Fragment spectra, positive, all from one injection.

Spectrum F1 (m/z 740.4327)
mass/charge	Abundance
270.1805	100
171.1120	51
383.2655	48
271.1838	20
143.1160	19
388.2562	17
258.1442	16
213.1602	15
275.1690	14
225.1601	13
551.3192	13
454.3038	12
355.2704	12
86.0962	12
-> By mass alone: 86.0962 C5H12N+. It comes off at 4.3 min.

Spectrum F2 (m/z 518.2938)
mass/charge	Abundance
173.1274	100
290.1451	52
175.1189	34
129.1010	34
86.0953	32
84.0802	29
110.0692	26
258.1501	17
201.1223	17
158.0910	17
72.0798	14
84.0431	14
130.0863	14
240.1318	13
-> By mass alone: 86.0953 C5H12N+, 84.0802 C5H10N+, 84.0431 C4H6NO+, 72.0798 C4H10N+. It comes off at 3.7 min.

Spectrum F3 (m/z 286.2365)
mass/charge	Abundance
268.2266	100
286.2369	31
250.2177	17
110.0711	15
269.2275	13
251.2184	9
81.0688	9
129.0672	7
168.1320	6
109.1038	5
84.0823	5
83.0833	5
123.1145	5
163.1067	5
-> Ranked ion formulas (unconfirmed): C16H32NO3+, score 0.90. Top candidate: [M+H]+ of C16H31NO3. If C16H32NO3+: fragments: 268.2266 C16H30NO2+, 81.0688 C6H9+. It comes off at 3.7 min.

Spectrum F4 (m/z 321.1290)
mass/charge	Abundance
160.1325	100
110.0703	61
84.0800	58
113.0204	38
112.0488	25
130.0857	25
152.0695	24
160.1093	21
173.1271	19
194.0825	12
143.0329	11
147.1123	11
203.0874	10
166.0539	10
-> By mass alone: 160.1325 C8H18NO2+, 130.0857 C6H12NO2+, 112.0488 C4H6N3O+, 84.0800 C5H10N+. It comes off at 0.3 min.

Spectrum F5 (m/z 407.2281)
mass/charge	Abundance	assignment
120.0798	100	C8H10N+
115.0495	27	C4H7N2O2+
159.0891	25
191.1176	19
187.0857	18	C11H11N2O+
86.0961	17	C5H12N+
246.1218	14	C13H16N3O2+
121.0831	14
132.0821	12
189.1223	12	C8H17N2O3+
136.0752	11	C8H10NO+
143.1156	9
110.0683	7
247.1251	7
-> Tentatively CC(C)CC(NC(=O)C(Cc1ccccc1)NC(=O)CNC(=O)C(C)N)C(=O)O or a related isomer (C20H30N4O5, [M+H]+). Likely class: Polypeptides. Confidence 0.50. It comes off at 3.3 min.
Chance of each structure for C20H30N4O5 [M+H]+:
  CC(C)CC(NC(=O)C(Cc1ccccc1)NC(=O)CNC(=O)C(C)N)C(=O)O (16%)
  none of these (84%)

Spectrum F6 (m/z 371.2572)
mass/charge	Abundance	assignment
371.2560	100	precursor
353.2486	78
159.1164	43	C12H15+
145.1000	31	C11H13+
259.1681	19	C17H23O2+
107.0837	18	C8H11+
354.2472	18
255.1741	18
173.1306	18	C13H17+
171.1134	17
253.1915	17	C19H25+
245.1523	16	C16H21O2+
185.1304	16	C14H17+
252.1893	16
-> The ion is C24H35O3+. Likely class: Steroids and steroid derivatives. Confidence 0.99. It comes off at 4.5 min.

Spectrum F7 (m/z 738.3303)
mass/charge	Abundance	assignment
460.1669	100	C22H26N3O8+
244.0925	63	C10H10N7O+
217.0824	36	C9H9N6O+
573.2492	30
357.1781	23
345.1378	23
461.1721	17
545.2582	17
227.0683	14	C14H11O3+
189.0870	12	C8H9N6+
442.1591	11	C22H24N3O7+
226.0825	11	C10H8N7+
201.1215	10	C9H17N2O3+
245.0977	9
-> Likely formula C32H47N7O13 ([M+H]+, ion C32H48N7O13+). Confidence 0.83. It comes off at 3.2 min.
Chance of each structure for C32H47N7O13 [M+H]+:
  CCC(C)C(NC(=O)C(CC(=O)O)NC(=O)C(CCC(N)=O)NC(=O)C(CCC(=O)O)NC(=O)C(N)CO)C(=O)NC(Cc1ccccc1)C(=O)O (in silico) (13%)
  none of these (87%)

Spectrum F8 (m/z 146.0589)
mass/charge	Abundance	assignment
128.0486	100	C9H6N+ loss of H2O
129.0466	16
91.0523	15
146.0583	15	precursor
101.0379	9	C8H5+ loss of CH3NO
107.0472	8	C7H7O+ loss of C2HN
118.0653	7
117.0555	7
62.9817	4
106.0023	3
130.0409	3
105.0425	3
90.9856	2
119.0664	2
-> Best ion formula, uncertain: C9H8NO+. This scan alone may not settle the call. Confidence 0.80. It comes off at 2.5 min.

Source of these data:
Organism or sample type: Mus musculus
Mass spectrometer: maXis
Run details: health: healthy; extract: 50% methanol; method: C18 reverse phase, positive ESI, Bruker maXis Impact; material: feces; time: day 10; sex: male; treatment: Salmonella infection
Data set: SEED - Mouse Fecal Samples
Keywords: mouse, fecal, CMI, SEED
